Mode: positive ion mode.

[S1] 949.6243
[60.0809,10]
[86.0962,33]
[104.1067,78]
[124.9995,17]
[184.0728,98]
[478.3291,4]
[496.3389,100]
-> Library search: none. No confident formula. Low-mass fragments fit 104.1067 C5H14NO+, 86.0962 C5H12N+, 60.0809 C3H10N+. RT = 7.5 min

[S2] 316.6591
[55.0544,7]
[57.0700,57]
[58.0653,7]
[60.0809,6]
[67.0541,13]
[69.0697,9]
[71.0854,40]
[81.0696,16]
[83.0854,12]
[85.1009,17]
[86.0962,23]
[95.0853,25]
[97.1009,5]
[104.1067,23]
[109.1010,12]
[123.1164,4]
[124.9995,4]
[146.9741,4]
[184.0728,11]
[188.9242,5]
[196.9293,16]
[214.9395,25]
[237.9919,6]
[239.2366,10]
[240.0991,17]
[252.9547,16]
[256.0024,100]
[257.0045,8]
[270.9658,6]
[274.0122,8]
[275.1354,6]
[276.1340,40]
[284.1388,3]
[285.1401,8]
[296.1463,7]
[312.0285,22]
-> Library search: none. No confident formula. Low-mass fragments fit 95.0853 C7H11+, 71.0854 C5H11+, 57.0700 C4H9+. RT = 7.6 min

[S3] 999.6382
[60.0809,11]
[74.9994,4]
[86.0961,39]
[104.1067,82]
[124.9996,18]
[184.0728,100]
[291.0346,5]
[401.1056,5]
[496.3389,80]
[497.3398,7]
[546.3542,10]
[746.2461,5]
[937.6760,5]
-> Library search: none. No confident formula. Low-mass fragments fit 104.1067 C5H14NO+, 86.0961 C5H12N+, 60.0809 C3H10N+. RT = 7.6 min

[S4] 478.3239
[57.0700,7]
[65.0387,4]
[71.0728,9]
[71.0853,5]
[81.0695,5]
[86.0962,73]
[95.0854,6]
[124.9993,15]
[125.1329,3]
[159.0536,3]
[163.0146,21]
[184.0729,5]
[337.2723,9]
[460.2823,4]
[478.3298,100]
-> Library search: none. No confident formula. Low-mass fragments fit 95.0854 C7H11+, 86.0962 C5H12N+, 57.0700 C4H9+. RT = 7.6 min

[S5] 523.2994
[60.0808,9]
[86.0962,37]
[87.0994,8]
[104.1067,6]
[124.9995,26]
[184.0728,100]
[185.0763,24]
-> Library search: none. No confident formula. Low-mass fragments fit 104.1067 C5H14NO+, 86.0962 C5H12N+, 60.0808 C3H10N+. RT = 7.6 min

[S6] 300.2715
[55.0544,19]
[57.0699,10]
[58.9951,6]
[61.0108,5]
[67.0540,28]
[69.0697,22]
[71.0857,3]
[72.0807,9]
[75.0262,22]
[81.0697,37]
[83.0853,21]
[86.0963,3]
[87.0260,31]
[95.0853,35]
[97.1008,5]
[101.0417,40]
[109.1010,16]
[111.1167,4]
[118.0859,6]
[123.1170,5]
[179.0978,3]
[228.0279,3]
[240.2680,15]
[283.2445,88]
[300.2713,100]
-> Peaks explained: 283.2445 C18H35S+, 101.0417 C5H9S+, 95.0853 C7H11+, 87.0260 C4H7S+, 81.0697 C6H9+, 67.0540 C5H7+. C18H38NS+; most likely C18H37NS as [M+H]+. No structure assigned. Estimated probability 0.86. RT = 7.6 min

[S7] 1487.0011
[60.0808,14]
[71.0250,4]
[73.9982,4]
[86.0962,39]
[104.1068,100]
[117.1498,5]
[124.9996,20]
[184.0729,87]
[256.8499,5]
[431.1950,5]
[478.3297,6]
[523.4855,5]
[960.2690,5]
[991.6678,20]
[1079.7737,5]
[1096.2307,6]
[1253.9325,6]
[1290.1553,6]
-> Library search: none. No confident formula. Low-mass fragments fit 104.1068 C5H14NO+, 86.0962 C5H12N+, 60.0808 C3H10N+. RT = 7.6 min

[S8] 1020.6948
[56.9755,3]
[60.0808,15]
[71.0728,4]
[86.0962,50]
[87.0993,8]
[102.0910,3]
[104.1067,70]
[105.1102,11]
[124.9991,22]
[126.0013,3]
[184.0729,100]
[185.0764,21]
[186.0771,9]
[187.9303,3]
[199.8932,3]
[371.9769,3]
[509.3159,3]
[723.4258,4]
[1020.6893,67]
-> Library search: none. No confident formula. Low-mass fragments fit 104.1067 C5H14NO+, 86.0962 C5H12N+, 60.0808 C3H10N+. RT = 7.6 min

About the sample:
Organism or sample type: Mus musculus
Instrument: Q Exactive
Data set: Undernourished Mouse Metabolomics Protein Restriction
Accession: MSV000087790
